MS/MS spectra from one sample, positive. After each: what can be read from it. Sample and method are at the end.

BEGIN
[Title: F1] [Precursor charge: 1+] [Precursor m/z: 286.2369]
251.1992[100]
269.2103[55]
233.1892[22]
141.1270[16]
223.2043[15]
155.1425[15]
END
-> Ion formula C16H32NO3+; adduct and structure open. A better scan would help confirm this. tR 0.2 min. Energy setting: 25.

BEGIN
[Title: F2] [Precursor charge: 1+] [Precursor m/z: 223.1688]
223.1694[100] <precursor>
205.0843[64]
121.1013[60] <C9H13+ (C5H10O2 lost)>
93.0701[54] <C7H9+ (C7H14O2 lost)>
187.1488[47] <C14H19+ (2 H2O lost)>
131.0860[47]
163.1125[44] <C11H15O+ (C3H8O lost)>
144.8961[41]
109.1009[41] <C8H13+ (C6H10O2 lost)>
205.1213[40]
159.1157[38]
95.0858[35] <C7H11+ (C7H12O2 lost)>
81.0336[35] <C5H5O+ (C9H18O lost)>
END
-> Ion formula C14H23O2+; adduct and structure open. Confidence 0.92. The spectrum may be mixed. tR 0.2 min. Energy setting: 25.
Chance of each structure for C14H22O2 [M+H]+: Rishitin, C=C(C)C1CCC2=C(C1)C(C)C(O)C(O)C2, p=0.22 | CC1(O)CCC2C(=O)CCC3C(C21)C3(C)C, p=0.13 | 5-dec-1-ynyloxolan-2-one, CCCCCCCCC#CC1CCC(=O)O1, p=0.12 | 5-(2,6,6-trimethyl-2-bicyclo[3.2.0]heptanyl)oxolan-2-one, CC1(C)CC2C1CCC2(C)C1CCC(=O)O1, p=0.06 | not listed, p=0.47

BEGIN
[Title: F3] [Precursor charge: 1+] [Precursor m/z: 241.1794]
102.1278[100]
223.1698[96] <C14H23O2+ (H2O lost)>
121.1015[51] <C9H13+ (C5H12O3 lost)>
135.1165[38] <C10H15+ (C4H10O3 lost)>
113.0961[30] <C7H13O+ (C7H12O2 lost)>
187.1479[27] <C14H19+ (3 H2O lost)>
95.0862[27] <C7H11+ (C7H14O3 lost)>
205.1585[26] <C14H21O+ (2 H2O lost)>
205.0861[25]
81.0702[24] <C6H9+ (C8H16O3 lost)>
121.0641[23] <C8H9O+ (C6H16O2 lost)>
85.1017[23] <C6H13+ (C8H12O3 lost)>
144.8966[22]
97.0648[21] <C6H9O+ (C8H16O2 lost)>
END
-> Ion formula C14H25O3+; adduct and structure open. Confidence 0.99. tR 0.2 min. Energy setting: 25.

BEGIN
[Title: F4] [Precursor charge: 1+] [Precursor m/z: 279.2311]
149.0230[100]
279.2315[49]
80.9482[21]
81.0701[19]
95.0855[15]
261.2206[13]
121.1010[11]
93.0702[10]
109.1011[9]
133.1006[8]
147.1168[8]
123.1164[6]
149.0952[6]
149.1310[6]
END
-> Ion formula C18H31O2+; adduct and structure open. The spectrum may be mixed. tR 0.2 min. Energy setting: 25.

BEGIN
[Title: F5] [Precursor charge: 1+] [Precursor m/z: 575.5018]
575.5028[100] <precursor>
95.0855[27] <C7H11+>
81.0702[26] <C6H9+>
227.0864[15]
123.1169[13] <C9H15+>
137.1320[13] <C10H17+>
109.1012[11] <C8H13+>
263.2359[11]
83.0858[8] <C6H11+>
301.2345[8]
239.2368[8] <C16H31O+>
227.1086[7]
248.3071[7]
110.9484[7]
END
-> Ion C37H67O4+, likely [M+H-H2O]+ of C37H68O5; structure open. Likely class: Glycerolipids. A better scan would help confirm this. Confidence 0.89. tR 0.2 min. Energy setting: 25.

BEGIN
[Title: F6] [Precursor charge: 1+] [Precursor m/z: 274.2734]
274.2733[100] <precursor>
256.2628[2] <C16H34NO+ (H2O lost)>
106.0859[1] <C4H12NO2+ (C12H24 lost)>
88.0762[1] <C4H10NO+ (C12H26O lost)>
110.9411[1]
106.0515[1]
91.8971[1]
END
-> Tentatively Lauryldiethanolamine, CCCCCCCCCCCCN(CCO)CCO or a related isomer (C16H35NO2, [M+H]+). Confidence 0.62. tR 0.2 min. Energy setting: 25.
Chance of each structure: Lauryldiethanolamine, CCCCCCCCCCCCN(CCO)CCO as [M+H]+, p=0.62 | Palmitic acid, CCCCCCCCCCCCCCCC(=O)O as [M+NH4]+, p=0.04 | not listed, p=0.34

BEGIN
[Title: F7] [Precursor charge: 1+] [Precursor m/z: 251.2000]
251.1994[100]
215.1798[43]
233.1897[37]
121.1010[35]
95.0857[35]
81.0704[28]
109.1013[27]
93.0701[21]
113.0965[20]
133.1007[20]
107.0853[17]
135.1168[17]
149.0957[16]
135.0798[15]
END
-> Neutral losses: H2O to 233.1897, 2 H2O to 215.1798. Ranked ion formulas (unconfirmed): C16H27O2+, score 0.95. Assuming C16H27O2+: fragments: 233.1897 C16H25O+, 215.1798 C16H23+, 149.0957 C10H13O+, 135.1168 C10H15+, 135.0798 C9H11O+, 133.1007 C10H13+, 121.1010 C9H13+, 113.0965 C7H13O+, 109.1013 C8H13+, 107.0853 C8H11+, 95.0857 C7H11+, 93.0701 C7H9+, 81.0704 C6H9+. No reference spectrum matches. tR 0.2 min. Energy setting: 25.

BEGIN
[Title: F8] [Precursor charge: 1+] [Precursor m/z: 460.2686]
119.0855[100] <C9H11+>
135.0805[29] <C9H11O+>
415.2139[11] <C24H31O6+ (C2H7N lost)>
313.2729[11]
425.3271[10]
281.1383[10] <C15H21O5+ (C11H17NO lost)>
304.6827[8]
151.8536[8]
END
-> Tentative composition C26H38NO6+. A better scan would help confirm this. Confidence 0.80. tR 0.1 min. Energy setting: 25.

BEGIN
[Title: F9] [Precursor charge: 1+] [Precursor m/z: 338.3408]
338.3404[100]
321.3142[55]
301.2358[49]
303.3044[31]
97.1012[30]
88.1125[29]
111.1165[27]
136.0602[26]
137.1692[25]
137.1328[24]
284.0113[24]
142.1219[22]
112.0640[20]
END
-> Ion C22H44NO+, likely [M+H]+ of C22H43NO; structure open. tR 0.1 min. Energy setting: 25.

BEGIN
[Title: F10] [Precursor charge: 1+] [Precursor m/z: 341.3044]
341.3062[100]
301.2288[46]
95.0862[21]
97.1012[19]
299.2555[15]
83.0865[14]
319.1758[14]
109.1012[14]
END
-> Tentative composition C21H41O3+. A better scan would help confirm this. tR 0.1 min. Energy setting: 25.

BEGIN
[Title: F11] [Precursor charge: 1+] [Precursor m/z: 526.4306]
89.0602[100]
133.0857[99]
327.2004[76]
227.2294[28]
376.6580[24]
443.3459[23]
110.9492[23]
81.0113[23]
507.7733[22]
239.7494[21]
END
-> Ion formula C27H60NO8+; adduct and structure open. A better scan would help confirm this. tR 0.1 min. Energy setting: 25.

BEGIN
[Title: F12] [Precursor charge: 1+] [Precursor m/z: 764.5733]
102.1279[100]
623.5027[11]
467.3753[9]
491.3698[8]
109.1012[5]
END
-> By mass alone: 109.1012 C8H13+, 102.1279 C6H16N+. No confident formula. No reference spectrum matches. tR 0.1 min. Energy setting: 25.

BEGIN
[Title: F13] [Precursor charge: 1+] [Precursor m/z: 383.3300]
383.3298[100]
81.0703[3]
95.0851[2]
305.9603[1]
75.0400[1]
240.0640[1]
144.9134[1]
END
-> Tentative composition C27H43O+. tR 0.2 min. Energy setting: 25.

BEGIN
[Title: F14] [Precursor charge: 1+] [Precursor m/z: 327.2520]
327.2534[100] <precursor>
95.0857[47] <C7H11+>
109.1017[37] <C8H13+>
133.0862[33]
89.0599[33]
81.0702[30] <C6H9+>
271.2265[28] <C16H31O3+ (C3H4O lost)>
225.2209[27] <C15H29O+ (C4H6O3 lost)>
97.1013[22] <C7H13+>
217.1949[22] <C16H25+ (C3H10O4 lost)>
98.9846[18]
85.1012[16] <C6H13+>
235.2057[15] <C16H27O+ (C3H8O3 lost)>
151.1479[15] <C11H19+ (C8H16O4 lost)>
END
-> Tentative composition C19H35O4+. Confidence 0.81. tR 0.2 min. Energy setting: 25.

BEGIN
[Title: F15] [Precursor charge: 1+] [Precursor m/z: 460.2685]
119.0855[100] <C9H11+>
135.0806[27] <C9H11O+>
313.2718[11]
425.3222[10]
281.1378[8] <C15H21O5+ (C11H17NO lost)>
415.2103[7]
341.3050[7]
259.0786[6]
END
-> Tentative composition C26H38NO6+. A better scan would help confirm this. Confidence 0.80. tR 0.2 min. Energy setting: 25.

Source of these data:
Sample origin: Mus musculus
Instrument: Thermo Q Exactive Plus Orbitrap
Study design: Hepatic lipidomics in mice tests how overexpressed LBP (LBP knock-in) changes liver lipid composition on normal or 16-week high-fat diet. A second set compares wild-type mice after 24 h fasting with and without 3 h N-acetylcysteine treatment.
Method: positive mode, reversed phase C18
Time: 3 h NAC
Treatment: 24 h fasting then N-acetylcysteine
Material: liver
Genotype: wild type
Title: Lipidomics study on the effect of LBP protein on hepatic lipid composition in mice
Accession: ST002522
